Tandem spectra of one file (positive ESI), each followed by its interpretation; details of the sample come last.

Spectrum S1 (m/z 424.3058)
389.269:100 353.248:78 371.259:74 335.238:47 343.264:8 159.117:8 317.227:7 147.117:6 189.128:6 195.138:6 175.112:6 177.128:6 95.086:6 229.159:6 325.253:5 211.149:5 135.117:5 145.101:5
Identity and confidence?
Precursor loses H2O + NH3 to 389.269. [M+NH4]+ of C24H38O5; probably CC(CCC(=O)O)C1CCC2C3C(=O)C(O)C4CC(O)CCC4(C)C3CCC12C or a near isomer. Retention time: 14.3 min.
Chance of each structure for C24H38O5 [M+NH4]+: CC(CCC(=O)O)C1CCC2C3C(=O)C(O)C4CC(O)CCC4(C)C3CCC12C (14%); other (86%)

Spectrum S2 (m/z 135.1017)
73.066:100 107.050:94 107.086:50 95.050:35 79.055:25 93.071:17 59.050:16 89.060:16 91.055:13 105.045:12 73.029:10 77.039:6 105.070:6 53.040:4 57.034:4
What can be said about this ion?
Precursor loses C2H6O to 89.060. Likely 2-(2-Ethoxyethoxy)ethanol, CCOCCOCCO (C6H14O3, [M+H]+). Retention time: 14.3 min.

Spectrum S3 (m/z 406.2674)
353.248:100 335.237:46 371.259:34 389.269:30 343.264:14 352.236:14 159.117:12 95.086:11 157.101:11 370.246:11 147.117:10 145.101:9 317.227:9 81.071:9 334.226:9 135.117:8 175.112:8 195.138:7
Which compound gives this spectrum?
Precursor loses 2 H2O to 370.246, 3 H2O to 352.236. Best ion formula, uncertain: C24H37O5+. The selected precursor is its M+1 isotope peak. Retention time: 14.3 min.

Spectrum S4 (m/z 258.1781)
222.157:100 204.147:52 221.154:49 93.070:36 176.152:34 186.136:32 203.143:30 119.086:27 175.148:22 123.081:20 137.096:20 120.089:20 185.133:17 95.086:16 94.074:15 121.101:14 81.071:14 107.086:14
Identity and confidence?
Precursor loses 2 H2O to 222.157, 3 H2O to 204.147. C14H25O4+; most likely C14H24O4 as [M+H]+. No structure assigned. The selected precursor is its M+1 isotope peak. Retention time: 14.4 min.

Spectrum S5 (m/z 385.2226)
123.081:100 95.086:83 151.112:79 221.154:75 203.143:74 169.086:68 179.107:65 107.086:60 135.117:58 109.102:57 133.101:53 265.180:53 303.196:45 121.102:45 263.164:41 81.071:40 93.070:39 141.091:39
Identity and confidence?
Peaks explained: 221.154 C14H21O2+, 151.112 C10H15O+, 123.081 C8H11O+, 95.086 C7H11+. C20H33O7+; most likely C20H32O7 as [M+H]+. No structure assigned. Retention time: 14.4 min.

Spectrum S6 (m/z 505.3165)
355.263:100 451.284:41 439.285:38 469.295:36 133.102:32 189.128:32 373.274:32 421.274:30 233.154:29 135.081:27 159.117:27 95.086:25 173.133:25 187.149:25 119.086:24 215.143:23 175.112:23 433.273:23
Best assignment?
Precursor loses C5H8O4 to 373.274. Fragments: 469.295 C29H41O5+, 451.284 C29H39O4+, 439.285 C28H39O4+, 355.263 C24H35O2+, 189.128 C13H17O+, 133.102 C10H13+. Best ion formula, uncertain: C29H45O7+. Retention time: 14.4 min.

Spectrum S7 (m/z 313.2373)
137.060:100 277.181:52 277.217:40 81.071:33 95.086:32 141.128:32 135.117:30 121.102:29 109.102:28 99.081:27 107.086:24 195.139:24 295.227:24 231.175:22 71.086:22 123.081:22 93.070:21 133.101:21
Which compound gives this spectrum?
Precursor loses H2O to 295.227, 2 H2O to 277.217. C18H33O4+; most likely C18H32O4 as [M+H]+. No structure assigned. Retention time: 14.5 min.

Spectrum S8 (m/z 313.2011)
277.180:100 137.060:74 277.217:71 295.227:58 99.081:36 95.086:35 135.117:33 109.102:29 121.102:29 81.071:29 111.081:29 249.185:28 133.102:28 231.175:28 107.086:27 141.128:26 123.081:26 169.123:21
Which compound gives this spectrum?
Precursor loses 2 H2O to 277.180, CH2O2 + H2O to 249.185. C17H29O5+; most likely C17H28O5 as [M+H]+. No structure assigned. Retention time: 14.5 min.

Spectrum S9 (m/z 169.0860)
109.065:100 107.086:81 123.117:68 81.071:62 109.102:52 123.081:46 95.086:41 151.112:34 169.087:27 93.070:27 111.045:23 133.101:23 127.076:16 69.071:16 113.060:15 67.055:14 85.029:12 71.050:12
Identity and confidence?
Precursor loses C2H2O to 127.076, CH2O2 to 123.081, C2H4O2 to 109.065, C2H2O3 to 95.086. Assigned ions: 123.081 C8H11O+, 109.065 C7H9O+, 107.086 C8H11+, 81.071 C6H9+. C9H13O3+; most likely C9H12O3 as [M+H]+. No structure assigned. Retention time: 14.5 min.

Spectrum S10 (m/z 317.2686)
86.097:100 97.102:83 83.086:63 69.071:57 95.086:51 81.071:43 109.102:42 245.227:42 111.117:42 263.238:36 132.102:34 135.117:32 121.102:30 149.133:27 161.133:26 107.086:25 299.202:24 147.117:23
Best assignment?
Precursor loses 3 H2O to 263.238. By mass alone: 97.102 C7H13+, 95.086 C7H11+, 86.097 C5H12N+, 83.086 C6H11+, 69.071 C5H9+. Often a marker: 86.097 (leucine or isoleucine immonium); isomers are possible. Formula: undetermined. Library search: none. Retention time: 14.5 min.

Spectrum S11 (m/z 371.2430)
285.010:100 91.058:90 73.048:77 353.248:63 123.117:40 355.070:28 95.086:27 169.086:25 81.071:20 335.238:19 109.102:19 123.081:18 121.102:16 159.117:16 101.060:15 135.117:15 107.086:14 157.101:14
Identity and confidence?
Best ion formula, uncertain: C20H35O6+. This ion alone may not settle the call. Some main peaks are unassigned, so the spectrum may be mixed. Retention time: 14.5 min.

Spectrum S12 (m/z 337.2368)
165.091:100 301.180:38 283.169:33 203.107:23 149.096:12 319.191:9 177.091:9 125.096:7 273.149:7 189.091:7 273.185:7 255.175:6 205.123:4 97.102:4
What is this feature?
Main product ions: 177.091 C11H13O2+, 165.091 C10H13O2+, 149.096 C10H13O+, 125.096 C8H13O+. C20H33O4+; most likely C20H32O4 as [M+H]+. No structure assigned. Retention time: 14.5 min.

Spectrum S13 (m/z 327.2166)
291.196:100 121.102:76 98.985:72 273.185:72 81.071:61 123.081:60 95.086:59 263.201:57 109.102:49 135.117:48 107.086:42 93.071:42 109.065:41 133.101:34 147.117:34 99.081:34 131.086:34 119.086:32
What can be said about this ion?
Precursor loses 2 H2O to 291.196, 3 H2O to 273.185, CH2O2 + H2O to 263.201. Peaks explained: 291.196 C18H27O3+, 273.185 C18H25O2+, 121.102 C9H13+, 81.071 C6H9+. C18H31O5+; most likely C18H30O5 as [M+H]+. No structure assigned. Retention time: 14.5 min.

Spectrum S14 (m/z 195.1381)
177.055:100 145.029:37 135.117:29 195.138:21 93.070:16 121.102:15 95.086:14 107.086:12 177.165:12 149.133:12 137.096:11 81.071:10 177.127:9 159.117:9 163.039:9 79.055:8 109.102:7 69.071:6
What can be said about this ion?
Precursor loses CH2O2 to 149.133, C2H4O2 to 135.117. Peaks explained: 135.117 C10H15+, 93.070 C7H9+. The ion is C12H19O2+. Some main peaks are unassigned, so the spectrum may be mixed. Retention time: 14.5 min.

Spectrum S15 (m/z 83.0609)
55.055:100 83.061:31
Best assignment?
C4H7N2+; most likely C4H6N2 as [M+H]+. No structure assigned. Retention time: 14.5 min.

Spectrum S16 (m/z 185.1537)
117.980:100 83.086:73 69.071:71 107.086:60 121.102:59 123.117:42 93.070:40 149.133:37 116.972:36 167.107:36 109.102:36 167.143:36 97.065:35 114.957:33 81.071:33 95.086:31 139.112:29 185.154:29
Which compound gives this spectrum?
Precursor loses H2O to 167.143, 2 H2O to 149.133, C2H6O to 139.112. C11H21O2+; most likely C11H20O2 as [M+H]+. No structure assigned. Retention time: 14.6 min.

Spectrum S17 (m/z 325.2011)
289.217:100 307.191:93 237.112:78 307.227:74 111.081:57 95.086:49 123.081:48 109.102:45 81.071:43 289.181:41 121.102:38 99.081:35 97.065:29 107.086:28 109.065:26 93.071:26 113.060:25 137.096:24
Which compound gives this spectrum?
Precursor loses H2O to 307.191, 2 H2O to 289.181. Fragment formulas: 307.191 C18H27O4+, 237.112 C13H17O4+, 111.081 C7H11O+, 95.086 C7H11+. The ion is C18H29O5+. Retention time: 14.6 min.

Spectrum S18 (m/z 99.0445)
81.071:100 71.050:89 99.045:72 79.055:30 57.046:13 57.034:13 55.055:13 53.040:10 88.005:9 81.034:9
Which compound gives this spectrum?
Precursor loses CO to 71.050, C2H2O to 57.034, CO2 to 55.055, CH2O2 to 53.040. C5H7O2+; most likely C5H6O2 as [M+H]+. No structure assigned. Retention time: 14.6 min.

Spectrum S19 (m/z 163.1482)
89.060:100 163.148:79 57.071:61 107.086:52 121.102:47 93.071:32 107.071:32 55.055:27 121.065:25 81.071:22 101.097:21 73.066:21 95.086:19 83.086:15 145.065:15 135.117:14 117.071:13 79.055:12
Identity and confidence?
Precursor loses C2H4 to 135.117, C3H6 to 121.102, C4H8 to 107.086, C5H8 to 95.086. The ion is C12H19+. Possibly formed in the source. Retention time: 14.6 min.

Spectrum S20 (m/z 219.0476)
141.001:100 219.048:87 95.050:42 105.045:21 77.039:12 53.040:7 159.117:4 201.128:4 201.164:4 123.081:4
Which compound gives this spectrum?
Precursor loses C6H6 to 141.001. Fragments: 141.001 C6H5O2S+, 95.050 C6H7O+, 77.039 C6H5+, 53.040 C4H5+. Likely Diphenylsulfone, O=S(=O)(c1ccccc1)c1ccccc1 (C12H10O2S, [M+H]+). Retention time: 14.6 min.
Chance of each structure for C12H10O2S [M+H]+: Diphenylsulfone, O=S(=O)(c1ccccc1)c1ccccc1 (71%); other (29%)

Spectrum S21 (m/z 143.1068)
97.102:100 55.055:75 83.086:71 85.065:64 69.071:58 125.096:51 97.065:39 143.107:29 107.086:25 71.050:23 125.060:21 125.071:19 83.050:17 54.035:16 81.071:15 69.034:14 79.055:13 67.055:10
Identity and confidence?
Precursor loses H2O to 125.096, CH2O2 to 97.102, C2H6O to 97.065, C2H4O2 to 83.086. C8H15O2+; most likely C8H14O2 as [M+H]+. No structure assigned. Retention time: 14.7 min.

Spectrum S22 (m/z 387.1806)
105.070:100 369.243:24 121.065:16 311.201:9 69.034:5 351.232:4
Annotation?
C22H27O6+; most likely C22H26O6 as [M+H]+. No structure assigned. Retention time: 14.7 min.
Chance of each structure for C22H26O6 [M+H]+: Cc1ccc(C2OC3COC(c4ccc(C)cc4)OC3C(C(O)CO)O2)cc1 (51%); Cc1ccc(C2OCC(C3OC(c4ccc(C)cc4)OC3C(O)CO)O2)cc1 (5%); Cc1ccc(C2OCC(C(O)C(O)C3COC(c4ccc(C)cc4)O3)O2)cc1 (4%); other (40%)

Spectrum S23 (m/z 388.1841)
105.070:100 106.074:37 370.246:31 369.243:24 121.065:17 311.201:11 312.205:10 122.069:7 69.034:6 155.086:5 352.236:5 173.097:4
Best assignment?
C22H27O6+; most likely C22H26O6 as [M+H]+. No structure assigned. The selected precursor is its M+1 isotope peak. Retention time: 14.7 min.

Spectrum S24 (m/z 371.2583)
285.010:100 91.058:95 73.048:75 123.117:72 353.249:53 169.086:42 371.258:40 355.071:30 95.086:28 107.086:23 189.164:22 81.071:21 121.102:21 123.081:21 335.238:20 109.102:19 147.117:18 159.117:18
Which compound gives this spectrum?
Precursor loses H2O to 353.249, 2 H2O to 335.238. The ion is C24H35O3+. Retention time: 14.7 min.

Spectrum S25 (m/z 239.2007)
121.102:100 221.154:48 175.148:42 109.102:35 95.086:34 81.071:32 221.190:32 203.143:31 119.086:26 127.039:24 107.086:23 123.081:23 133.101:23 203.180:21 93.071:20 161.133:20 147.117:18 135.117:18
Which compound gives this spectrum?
Precursor loses H2O to 221.190, 2 H2O to 203.180. C15H27O2+; most likely C15H26O2 as [M+H]+. No structure assigned. Retention time: 14.7 min.

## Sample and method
Organism or sample type: Mus musculus
Acquired on: Q-Exactive
Study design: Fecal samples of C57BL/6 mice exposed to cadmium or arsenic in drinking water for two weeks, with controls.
Strain: C57BL/6
Method: nanoLC Q-Exactive positive DDA
Material: feces
Time: 2 weeks exposure
Medium: drinking water
Project: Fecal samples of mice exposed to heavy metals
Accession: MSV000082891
